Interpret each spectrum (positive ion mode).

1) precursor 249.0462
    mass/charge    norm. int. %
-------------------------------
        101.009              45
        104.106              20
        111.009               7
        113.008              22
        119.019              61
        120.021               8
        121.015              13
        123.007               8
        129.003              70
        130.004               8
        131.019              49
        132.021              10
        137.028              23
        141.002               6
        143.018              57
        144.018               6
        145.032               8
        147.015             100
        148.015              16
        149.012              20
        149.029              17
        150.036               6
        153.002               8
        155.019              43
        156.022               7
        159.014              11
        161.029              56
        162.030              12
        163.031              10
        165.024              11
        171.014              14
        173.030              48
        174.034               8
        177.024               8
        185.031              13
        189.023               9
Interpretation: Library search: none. Formula: undetermined. Neutral losses: CH2O2 + H2O to 185.031. RT 14 s.

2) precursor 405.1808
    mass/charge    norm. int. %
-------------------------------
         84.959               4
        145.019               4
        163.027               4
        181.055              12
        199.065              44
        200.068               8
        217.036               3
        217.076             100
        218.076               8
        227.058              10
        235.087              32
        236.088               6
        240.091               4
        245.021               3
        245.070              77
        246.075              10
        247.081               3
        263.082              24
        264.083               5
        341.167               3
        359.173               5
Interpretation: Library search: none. Ranked ion formulas (unconfirmed): C16H29N4O6S+ 0.11. RT 59 s.

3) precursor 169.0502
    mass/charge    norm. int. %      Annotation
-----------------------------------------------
         68.997               5        C3HO2+
         84.959               4
         95.050               2
         96.023               2
         98.035               3
        109.028               3
        111.008             100 C5H3O3+ (C3H6O lost)
        112.010               7
        124.015               4
        126.030              23
        127.035               2
        141.028               2
        141.054              33 C7H9O3+ (CO lost)
        169.052               3
Interpretation: [M+H]+ of C8H8O4; best candidate, uncertain: 2,6-Dimethoxyquinone, COC1=CC(=O)C=C(OC)C1=O. Likely class: Organooxygen compounds. RT 107 s.
Candidates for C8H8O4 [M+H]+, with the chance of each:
- 2,6-Dimethoxyquinone, COC1=CC(=O)C=C(OC)C1=O: 60%
- 2,5-Dimethoxy-1,4-benzoquinone, COC1=CC(=O)C(OC)=CC1=O: 14%
- 4,5-dimethoxycyclohexa-3,5-diene-1,2-dione, COC1=CC(=O)C(=O)C=C1OC: 5%
- 3,5-dimethoxycyclohexa-3,5-diene-1,2-dione, COC1=CC(=O)C(=O)C(OC)=C1: 4%
- not listed: 17%

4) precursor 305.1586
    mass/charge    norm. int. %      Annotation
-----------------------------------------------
        122.035               2
        137.015               1
        137.060              25       C8H9O2+
        138.063               2
        153.073               1
        305.157             100 C12H26NaO7+ precursor
Interpretation: Likely Hexaethylene glycol, OCCOCCOCCOCCOCCOCCO (C12H26O7, [M+Na]+). Another ion of the same compound would help confirm this. RT 124 s.

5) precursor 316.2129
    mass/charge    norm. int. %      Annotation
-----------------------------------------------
         81.069               9         C6H9+
         84.081               6       C5H10N+
         95.085               6        C7H11+
        102.091             100      C5H12NO+
        103.094               3
        115.039              10       C5H7O3+
        123.117              31        C9H15+
        124.117               3
        128.106               9      C7H14NO+
        149.057               7
        153.055               6       C8H9O3+
        170.059               5
        178.062               4
        182.059               3
        194.060               3
        197.081               5
        201.095               3
        263.096               3
        316.213              22 C16H30NO5+ precursor
Interpretation: C16H30NO5+; most likely C16H29NO5 as [M+H]+. No structure assigned. Likely class: Fatty Acyls. RT 140 s.
Candidates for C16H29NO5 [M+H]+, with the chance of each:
- COC(=O)CCC(=O)OCCN1C(C)(C)CC(O)CC1(C)C: 11%
- CC1(C)CC(OC(=O)CCCC(=O)O)CC(C)(C)N1CCO (in silico): 3%
- COC(=O)CCC(=O)OC1CC(C)(C)N(CCO)C(C)(C)C1 (in silico): 3%
- not listed: 83%

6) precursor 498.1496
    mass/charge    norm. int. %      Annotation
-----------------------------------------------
         97.029               4       C5H5O2+
        115.040               4       C5H7O3+
        125.058               3
        133.048               5
        153.055              20       C8H9O3+
        154.063               5
        167.072               5      C9H11O3+
        170.058               5
        185.082             100      C9H13O4+
        186.086              11
        194.059               6
        197.083               5
        207.018               4
        209.080               8
        223.054               6
        223.101               4
        227.091               6
        239.080               3
        241.141              10
        251.086               4
        251.128               5
        259.067               5
        268.071               4
        277.064               3
        279.038               3
        281.102               6
        281.140               3
        283.115               3
        283.148               6
        284.158               3
        317.085              12
        367.086               3
        403.094               4
        445.098               4
Interpretation: Best ion formula, uncertain: C19H29N3NaO9S+. Another ion of the same compound would help confirm this. RT 151 s.

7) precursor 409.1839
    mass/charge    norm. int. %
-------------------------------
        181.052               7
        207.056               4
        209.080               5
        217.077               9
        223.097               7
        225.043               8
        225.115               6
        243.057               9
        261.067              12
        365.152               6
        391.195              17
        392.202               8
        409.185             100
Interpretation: Best ion formula, uncertain: C19H30NaO8+. This scan alone may not settle the call. RT 159 s.

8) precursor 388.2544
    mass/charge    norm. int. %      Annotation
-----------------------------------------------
         87.043               9       C4H7O2+
         89.059             100 C4H9O2+ (*CCOCCO)
        123.080               9       C8H11O+
        133.086              89 C6H13O3+ (*CCOCCOCCO)
        134.088              15
        177.112              34 C8H17O4+ (*CCOCCOCCOCCO)
        283.178               6
        371.229              29 C16H35O9+ (NH3 lost)
Interpretation: Likely Octaethylene glycol, OCCOCCOCCOCCOCCOCCOCCOCCO (C16H34O9, [M+NH4]+). RT 169 s.
Candidates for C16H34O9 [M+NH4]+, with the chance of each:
- Octaethylene glycol, OCCOCCOCCOCCOCCOCCOCCOCCO: 90%
- not listed: 10%

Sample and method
Organism or sample type: Homo sapiens
Mass spectrometer: maXis
Preparation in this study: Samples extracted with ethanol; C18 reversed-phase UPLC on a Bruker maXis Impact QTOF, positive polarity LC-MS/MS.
Clinical group: healthy late preterm infant
Method: C18 RP-UPLC maXis Impact positive mode
Material: skin swab
Tags: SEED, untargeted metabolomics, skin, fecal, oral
